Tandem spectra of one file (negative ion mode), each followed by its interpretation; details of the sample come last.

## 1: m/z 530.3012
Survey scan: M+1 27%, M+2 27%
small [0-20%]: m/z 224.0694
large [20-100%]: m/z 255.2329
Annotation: Probably LPC 16:0, C24H50NO7P, as [M+Cl]-. Estimated probability 0.83. RT 11.0 min.
Peak assignments: 255.2329 C16H31O2-

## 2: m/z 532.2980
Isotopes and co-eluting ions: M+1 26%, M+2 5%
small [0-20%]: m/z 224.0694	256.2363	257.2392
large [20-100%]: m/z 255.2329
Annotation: A weak lead: LPC 16:0, C24H50NO7P, [M+Cl]-. The selected precursor is its M+2 isotope peak. Estimated probability 0.53. RT 11.0 min.

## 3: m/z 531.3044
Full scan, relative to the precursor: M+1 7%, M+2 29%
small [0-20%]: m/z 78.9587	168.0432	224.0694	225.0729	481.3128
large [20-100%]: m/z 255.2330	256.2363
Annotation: The ion is C24H50ClNO7P-. The selected precursor is its M+1 isotope peak. RT 11.0 min.

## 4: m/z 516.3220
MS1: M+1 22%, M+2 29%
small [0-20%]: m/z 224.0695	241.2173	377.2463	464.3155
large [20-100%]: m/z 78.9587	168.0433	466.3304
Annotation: Probably LPC O-16:0, C24H52NO6P, as [M+Cl]-. Estimated probability 0.79. RT 11.2 min.
Peak assignments: 241.2173 C15H29O2-

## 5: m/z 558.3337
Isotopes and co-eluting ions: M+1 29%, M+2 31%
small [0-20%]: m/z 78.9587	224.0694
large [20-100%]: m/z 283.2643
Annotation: Probably LPC 18:0, C26H54NO7P, as [M+Cl]-. Estimated probability 0.83. RT 11.2 min.
Peak assignments: 283.2643 C18H35O2-

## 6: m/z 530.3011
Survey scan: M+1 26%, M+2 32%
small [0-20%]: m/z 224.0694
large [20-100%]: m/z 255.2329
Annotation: Probably LPC 16:0, C24H50NO7P, as [M+Cl]-. Estimated probability 0.78. RT 11.4 min.
Peak assignments: 255.2329 C16H31O2-

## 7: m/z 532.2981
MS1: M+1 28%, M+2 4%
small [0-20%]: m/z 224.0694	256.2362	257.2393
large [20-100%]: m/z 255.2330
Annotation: Tentative composition C24H50ClNO7P-. The selected precursor is its M+2 isotope peak. Estimated probability 0.54. RT 11.4 min.

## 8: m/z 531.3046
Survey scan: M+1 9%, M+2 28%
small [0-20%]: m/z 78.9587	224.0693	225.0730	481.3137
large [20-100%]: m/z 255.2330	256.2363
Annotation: The ion is C24H50ClNO7P-. The selected precursor is its M+1 isotope peak. RT 11.4 min.

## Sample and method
Sample origin: Mus musculus
Mass spectrometer: Thermo Exactive Plus Orbitrap
Treatment: cystine starvation plus LPS
Genotype: wild type
Method: HILIC, negative mode
Material: bone marrow-derived macrophages
Time: 9 h
Sample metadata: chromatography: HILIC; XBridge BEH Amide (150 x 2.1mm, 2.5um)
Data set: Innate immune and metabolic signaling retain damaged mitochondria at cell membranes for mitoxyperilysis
